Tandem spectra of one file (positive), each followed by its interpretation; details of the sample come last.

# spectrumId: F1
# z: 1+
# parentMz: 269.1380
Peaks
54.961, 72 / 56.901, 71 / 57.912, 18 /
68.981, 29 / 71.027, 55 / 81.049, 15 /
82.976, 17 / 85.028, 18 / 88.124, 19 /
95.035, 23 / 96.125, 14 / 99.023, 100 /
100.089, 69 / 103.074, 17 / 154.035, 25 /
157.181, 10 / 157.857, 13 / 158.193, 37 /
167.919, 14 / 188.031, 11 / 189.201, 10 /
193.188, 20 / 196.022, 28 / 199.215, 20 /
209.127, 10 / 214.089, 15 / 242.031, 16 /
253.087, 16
No formula scored well. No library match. Retention 35.3 min.

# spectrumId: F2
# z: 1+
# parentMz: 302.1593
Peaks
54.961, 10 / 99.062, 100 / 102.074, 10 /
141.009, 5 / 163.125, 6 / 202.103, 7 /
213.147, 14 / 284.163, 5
Ion formula C14H24NO6+; adduct and structure open. A better scan would help confirm this. Much of the strong signal is not assigned to this ion. Retention 35.3 min.

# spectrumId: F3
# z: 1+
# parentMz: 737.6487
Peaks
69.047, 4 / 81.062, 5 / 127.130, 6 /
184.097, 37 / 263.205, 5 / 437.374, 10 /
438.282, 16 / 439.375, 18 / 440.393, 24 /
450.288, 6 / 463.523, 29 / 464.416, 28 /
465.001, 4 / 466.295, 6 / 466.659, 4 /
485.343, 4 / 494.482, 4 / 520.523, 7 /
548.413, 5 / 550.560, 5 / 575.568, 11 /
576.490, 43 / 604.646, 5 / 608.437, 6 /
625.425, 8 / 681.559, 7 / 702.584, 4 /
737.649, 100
Ion formula probably C45H86NO6+. The selected precursor is its M+1 isotope peak. Retention 35.3 min.

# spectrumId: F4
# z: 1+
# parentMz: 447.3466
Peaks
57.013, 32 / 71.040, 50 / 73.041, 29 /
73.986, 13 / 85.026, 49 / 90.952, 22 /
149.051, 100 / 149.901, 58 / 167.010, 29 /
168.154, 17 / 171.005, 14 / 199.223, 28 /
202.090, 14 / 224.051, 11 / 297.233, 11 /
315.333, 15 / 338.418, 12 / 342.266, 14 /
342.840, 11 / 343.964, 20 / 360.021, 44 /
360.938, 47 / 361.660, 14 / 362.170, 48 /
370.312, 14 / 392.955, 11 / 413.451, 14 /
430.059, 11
Ion formula probably C28H47O4+. Much of the strong signal is not assigned to this ion. Retention 35.3 min.

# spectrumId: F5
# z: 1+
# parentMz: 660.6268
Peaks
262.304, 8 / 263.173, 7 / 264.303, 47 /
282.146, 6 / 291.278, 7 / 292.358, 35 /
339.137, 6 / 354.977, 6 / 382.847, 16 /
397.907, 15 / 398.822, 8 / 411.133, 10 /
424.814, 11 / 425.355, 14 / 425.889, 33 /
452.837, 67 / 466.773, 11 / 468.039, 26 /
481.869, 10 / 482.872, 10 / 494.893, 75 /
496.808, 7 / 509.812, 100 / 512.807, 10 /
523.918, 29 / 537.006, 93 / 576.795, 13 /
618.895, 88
Reads as inorganic or metal-containing ion. (p = 0.65). Retention 35.3 min.

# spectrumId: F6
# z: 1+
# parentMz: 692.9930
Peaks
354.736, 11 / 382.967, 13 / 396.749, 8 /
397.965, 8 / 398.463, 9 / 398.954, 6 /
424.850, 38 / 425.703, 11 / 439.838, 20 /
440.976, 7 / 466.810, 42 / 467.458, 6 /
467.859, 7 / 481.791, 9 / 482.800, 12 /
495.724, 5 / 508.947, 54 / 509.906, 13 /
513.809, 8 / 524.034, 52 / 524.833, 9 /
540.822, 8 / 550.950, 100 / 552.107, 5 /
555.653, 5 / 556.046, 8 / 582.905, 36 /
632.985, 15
Reads as inorganic or metal-containing ion. (p = 0.65). Retention 35.3 min.

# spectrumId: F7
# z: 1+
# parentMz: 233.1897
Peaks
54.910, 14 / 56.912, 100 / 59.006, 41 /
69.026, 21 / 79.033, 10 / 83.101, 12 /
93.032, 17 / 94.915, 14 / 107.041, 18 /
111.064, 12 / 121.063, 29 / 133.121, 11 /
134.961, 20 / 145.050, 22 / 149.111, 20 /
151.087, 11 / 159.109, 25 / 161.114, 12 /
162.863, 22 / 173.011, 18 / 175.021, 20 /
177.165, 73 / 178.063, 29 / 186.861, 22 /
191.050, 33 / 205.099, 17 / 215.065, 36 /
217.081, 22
No formula scored well. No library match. Retention 35.3 min.

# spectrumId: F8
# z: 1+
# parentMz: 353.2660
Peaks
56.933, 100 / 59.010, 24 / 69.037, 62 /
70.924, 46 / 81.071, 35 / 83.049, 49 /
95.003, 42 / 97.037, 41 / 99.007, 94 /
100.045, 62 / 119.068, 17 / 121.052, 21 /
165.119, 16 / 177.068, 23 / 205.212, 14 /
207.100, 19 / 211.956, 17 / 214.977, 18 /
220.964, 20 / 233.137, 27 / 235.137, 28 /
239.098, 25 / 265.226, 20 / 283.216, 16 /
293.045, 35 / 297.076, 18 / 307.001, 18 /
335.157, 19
No formula scored well. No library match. Retention 35.3 min.

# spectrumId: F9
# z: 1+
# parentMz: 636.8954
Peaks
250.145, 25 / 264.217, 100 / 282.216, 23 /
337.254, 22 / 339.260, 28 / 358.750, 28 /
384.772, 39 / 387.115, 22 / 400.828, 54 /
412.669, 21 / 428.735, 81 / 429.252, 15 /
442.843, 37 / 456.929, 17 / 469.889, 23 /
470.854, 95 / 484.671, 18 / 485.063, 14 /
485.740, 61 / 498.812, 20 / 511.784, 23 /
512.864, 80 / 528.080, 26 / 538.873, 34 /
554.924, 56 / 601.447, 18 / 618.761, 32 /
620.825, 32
Reads as inorganic or metal-containing ion. (p = 0.65). Retention 35.3 min.

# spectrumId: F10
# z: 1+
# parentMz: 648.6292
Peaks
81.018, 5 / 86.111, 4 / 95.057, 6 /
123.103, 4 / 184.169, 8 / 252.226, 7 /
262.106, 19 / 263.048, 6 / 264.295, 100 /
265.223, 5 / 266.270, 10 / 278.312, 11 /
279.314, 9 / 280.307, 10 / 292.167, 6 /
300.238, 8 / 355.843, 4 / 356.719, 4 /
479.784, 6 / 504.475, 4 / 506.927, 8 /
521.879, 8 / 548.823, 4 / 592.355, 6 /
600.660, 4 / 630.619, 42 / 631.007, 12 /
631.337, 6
Ion formula probably C42H82NO3+. Much of the strong signal is not assigned to this ion. Retention 35.3 min.

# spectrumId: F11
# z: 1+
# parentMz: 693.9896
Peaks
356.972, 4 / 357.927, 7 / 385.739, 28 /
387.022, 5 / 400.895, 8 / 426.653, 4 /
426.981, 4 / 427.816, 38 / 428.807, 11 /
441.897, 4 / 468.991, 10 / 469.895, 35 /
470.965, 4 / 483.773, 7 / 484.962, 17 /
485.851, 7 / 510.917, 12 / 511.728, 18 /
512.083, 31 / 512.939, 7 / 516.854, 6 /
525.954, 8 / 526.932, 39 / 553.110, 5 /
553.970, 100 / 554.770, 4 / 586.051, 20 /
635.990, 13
Reads as inorganic or metal-containing ion. (p = 0.65). Retention 35.3 min.

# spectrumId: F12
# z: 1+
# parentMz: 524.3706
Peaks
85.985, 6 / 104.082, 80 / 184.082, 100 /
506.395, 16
Ion formula C26H55NO7P+; adduct and structure open. A better scan would help confirm this. Retention 35.3 min.

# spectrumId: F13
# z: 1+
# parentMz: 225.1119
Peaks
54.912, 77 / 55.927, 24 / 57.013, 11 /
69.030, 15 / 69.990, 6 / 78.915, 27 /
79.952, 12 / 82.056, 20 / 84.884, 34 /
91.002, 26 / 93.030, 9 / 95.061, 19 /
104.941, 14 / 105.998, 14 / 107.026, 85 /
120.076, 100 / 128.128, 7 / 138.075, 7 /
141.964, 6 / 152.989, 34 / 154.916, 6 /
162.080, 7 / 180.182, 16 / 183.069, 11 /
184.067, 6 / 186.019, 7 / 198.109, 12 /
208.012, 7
Ion formula C12H17O4+; adduct and structure open. A better scan would help confirm this. Much of the strong signal is not assigned to this ion. Retention 35.3 min.

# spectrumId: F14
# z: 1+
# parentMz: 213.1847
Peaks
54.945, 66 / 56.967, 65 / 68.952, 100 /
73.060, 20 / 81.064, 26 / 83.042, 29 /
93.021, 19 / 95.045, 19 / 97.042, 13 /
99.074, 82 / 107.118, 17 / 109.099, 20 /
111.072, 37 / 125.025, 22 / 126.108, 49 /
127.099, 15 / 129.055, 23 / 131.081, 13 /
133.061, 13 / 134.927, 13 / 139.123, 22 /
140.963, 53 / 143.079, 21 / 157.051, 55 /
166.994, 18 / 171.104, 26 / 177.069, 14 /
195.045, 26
No formula scored well. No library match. Retention 35.3 min.

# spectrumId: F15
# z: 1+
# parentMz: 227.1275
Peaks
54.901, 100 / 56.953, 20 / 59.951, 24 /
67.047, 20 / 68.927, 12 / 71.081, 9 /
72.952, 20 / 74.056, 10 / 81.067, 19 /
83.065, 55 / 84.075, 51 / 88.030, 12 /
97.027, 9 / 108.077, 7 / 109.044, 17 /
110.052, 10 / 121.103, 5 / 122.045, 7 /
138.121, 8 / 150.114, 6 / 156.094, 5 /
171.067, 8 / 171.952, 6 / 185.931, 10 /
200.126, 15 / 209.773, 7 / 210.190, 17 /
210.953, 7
Ion formula probably C12H19O4+. A better scan would help confirm this. Much of the strong signal is not assigned to this ion. Retention 35.3 min.

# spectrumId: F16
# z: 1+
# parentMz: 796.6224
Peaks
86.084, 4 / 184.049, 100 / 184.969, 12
Tentatively the lipid PC 38:2 (C46H88NO8P, [M+H-H2O]+). (p = 0.55). Retention 35.3 min.

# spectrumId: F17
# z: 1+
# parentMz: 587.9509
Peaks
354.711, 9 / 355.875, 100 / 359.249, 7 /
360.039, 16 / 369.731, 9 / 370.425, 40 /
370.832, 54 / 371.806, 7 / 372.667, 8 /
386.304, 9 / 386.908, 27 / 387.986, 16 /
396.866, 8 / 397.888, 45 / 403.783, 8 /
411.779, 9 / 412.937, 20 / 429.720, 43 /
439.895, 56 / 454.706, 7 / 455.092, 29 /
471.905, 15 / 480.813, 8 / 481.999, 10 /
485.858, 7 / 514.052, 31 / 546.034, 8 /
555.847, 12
Reads as inorganic or metal-containing ion. (p = 0.65). Retention 35.3 min.

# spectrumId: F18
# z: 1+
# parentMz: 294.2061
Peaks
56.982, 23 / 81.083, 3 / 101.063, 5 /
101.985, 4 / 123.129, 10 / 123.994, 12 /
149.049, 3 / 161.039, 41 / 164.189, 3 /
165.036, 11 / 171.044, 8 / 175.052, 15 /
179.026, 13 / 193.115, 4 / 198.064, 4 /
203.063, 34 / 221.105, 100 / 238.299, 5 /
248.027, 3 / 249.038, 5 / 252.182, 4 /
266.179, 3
Ion formula probably C17H28NO3+. Retention 35.3 min.

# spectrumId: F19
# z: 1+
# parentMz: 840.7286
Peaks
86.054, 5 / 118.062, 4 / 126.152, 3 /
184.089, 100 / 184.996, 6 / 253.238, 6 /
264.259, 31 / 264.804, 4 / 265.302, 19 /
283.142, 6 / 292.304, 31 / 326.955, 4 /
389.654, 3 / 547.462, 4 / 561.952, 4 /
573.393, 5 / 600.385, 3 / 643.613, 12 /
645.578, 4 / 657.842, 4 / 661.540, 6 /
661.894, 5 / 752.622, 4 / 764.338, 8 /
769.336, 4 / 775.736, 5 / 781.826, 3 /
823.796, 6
Ion formula probably C50H98NO8+. Retention 35.3 min.

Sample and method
Sample origin: Homo sapiens
Mass spectrometer: Orbitrap Eclipse
Study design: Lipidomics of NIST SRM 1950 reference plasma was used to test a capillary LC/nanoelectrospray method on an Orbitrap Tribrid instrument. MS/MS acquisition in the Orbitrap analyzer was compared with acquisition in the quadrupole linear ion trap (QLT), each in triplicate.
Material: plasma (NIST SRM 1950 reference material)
Method: MS/MS in quadrupole linear ion trap
Title: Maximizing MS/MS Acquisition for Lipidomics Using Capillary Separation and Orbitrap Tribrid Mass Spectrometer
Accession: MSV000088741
